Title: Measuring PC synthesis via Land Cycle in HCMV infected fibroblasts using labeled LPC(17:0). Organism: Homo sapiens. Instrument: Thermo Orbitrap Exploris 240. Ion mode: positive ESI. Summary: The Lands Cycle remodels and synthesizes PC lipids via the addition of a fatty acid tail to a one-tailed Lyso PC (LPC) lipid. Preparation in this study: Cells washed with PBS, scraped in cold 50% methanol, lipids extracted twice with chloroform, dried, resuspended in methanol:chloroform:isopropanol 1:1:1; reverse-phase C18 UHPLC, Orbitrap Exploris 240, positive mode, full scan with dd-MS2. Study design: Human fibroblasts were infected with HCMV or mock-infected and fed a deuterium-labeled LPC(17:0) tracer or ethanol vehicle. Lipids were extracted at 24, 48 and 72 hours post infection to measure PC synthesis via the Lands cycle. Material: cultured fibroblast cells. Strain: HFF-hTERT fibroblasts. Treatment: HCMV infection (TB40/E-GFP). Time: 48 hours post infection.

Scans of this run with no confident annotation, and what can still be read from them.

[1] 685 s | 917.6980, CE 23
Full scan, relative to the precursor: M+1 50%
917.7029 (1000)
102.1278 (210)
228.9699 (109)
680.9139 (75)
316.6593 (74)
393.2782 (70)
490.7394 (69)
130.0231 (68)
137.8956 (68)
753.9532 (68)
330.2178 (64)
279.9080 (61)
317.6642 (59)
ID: Ion formula C57H98KO6+; adduct and structure open. This ion alone may not settle the call.

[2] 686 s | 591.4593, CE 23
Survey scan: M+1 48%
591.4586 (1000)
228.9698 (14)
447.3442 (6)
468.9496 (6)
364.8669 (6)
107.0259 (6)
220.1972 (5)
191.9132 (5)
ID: Ion formula C34H64NaO6+; adduct and structure open. This ion alone may not settle the call.

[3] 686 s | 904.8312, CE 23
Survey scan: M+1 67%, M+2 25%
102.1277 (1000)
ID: Ion formula probably C57H110NO6+.

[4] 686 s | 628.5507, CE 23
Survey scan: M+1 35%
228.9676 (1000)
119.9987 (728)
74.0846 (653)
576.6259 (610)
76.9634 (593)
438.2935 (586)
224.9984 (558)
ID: Ion formula probably C37H74NO6+. A better scan would help confirm this. Some main peaks are unassigned, so the spectrum may be mixed.

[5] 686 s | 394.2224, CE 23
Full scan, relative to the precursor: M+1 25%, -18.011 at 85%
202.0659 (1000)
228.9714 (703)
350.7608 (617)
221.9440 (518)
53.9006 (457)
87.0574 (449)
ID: Ion formula probably C21H32NO6+. A better scan would help confirm this.

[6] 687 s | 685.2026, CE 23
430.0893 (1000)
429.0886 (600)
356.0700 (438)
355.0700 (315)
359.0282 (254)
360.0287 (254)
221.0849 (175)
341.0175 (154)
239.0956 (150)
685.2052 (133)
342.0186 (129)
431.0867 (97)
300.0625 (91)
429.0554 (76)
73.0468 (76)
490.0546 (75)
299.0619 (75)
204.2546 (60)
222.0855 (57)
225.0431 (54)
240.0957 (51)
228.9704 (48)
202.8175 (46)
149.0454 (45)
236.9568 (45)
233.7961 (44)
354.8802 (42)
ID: Reads as siloxane background ion. The spectrum may be mixed.

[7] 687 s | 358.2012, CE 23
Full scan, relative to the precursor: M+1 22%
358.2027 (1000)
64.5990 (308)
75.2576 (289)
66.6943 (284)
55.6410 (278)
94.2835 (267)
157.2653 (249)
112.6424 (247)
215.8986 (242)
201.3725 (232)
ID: Ion formula probably C21H28NO4+. A better scan would help confirm this.

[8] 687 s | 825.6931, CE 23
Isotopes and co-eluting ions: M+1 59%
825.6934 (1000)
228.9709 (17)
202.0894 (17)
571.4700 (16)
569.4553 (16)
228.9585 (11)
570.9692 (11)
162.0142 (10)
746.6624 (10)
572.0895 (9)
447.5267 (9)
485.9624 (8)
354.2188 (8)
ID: Ion formula probably C51H94NaO6+. A better scan would help confirm this.

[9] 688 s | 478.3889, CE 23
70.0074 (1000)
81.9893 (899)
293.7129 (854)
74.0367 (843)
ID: Ion formula probably C29H52NO4+. Some main peaks are unassigned, so the spectrum may be mixed. The spectrum may be mixed.

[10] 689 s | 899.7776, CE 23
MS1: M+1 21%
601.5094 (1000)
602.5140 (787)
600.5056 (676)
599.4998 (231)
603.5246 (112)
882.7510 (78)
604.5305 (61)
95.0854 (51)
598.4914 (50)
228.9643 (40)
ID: Ion formula probably C56H103N2O6+. This ion alone may not settle the call.

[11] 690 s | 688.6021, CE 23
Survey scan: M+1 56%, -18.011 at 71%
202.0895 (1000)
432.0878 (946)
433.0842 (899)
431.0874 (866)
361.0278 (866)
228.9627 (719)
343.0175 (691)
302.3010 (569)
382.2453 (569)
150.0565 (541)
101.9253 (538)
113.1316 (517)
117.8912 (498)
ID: Ion formula probably C47H78NO2+. This ion alone may not settle the call. Some main peaks are unassigned, so the spectrum may be mixed.

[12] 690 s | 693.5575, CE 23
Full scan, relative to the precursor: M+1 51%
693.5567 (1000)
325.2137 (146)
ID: A weak lead: CE 20:5, C47H74O2, [M+Na]+.

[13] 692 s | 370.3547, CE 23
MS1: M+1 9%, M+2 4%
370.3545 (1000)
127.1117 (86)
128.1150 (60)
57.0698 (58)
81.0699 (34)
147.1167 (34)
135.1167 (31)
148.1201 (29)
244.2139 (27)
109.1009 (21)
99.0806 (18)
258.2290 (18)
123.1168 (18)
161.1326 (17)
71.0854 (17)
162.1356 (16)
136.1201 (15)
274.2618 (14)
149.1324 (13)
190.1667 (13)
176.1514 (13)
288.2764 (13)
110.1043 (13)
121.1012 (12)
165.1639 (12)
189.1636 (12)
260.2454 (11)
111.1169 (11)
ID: Ion formula probably C27H45+. What was isolated is the M+1 isotope of that ion.

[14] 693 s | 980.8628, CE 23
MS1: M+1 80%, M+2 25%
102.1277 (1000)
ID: Ion formula probably C63H114NO6+.

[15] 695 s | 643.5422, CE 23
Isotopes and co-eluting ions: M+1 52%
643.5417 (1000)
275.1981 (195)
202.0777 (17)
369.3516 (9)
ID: Probably CE 16:2, C43H72O2, as [M+Na]+. A better scan would help confirm this.

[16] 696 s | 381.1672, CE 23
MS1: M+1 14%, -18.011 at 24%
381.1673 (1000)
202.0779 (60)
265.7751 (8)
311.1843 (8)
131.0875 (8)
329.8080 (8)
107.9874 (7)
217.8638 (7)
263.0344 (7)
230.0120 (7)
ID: Ion formula probably C21H26NaO5+. This ion alone may not settle the call.

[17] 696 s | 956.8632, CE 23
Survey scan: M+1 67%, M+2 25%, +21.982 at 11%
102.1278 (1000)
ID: Ion formula probably C61H114NO6+. Class: Glycerolipids.

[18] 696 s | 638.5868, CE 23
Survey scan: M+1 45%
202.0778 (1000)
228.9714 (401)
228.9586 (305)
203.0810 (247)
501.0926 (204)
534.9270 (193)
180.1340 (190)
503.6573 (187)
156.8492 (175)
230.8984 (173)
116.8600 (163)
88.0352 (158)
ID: Ion formula probably C43H76NO2+. This ion alone may not settle the call. Some main peaks are unassigned, so the spectrum may be mixed.

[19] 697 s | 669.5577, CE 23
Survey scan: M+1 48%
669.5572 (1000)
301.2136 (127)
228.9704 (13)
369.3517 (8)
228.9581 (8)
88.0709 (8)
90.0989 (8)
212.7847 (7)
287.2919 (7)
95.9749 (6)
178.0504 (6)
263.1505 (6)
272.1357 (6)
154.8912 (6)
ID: A weak lead: CE 18:3, C45H74O2, [M+Na]+. A better scan would help confirm this.
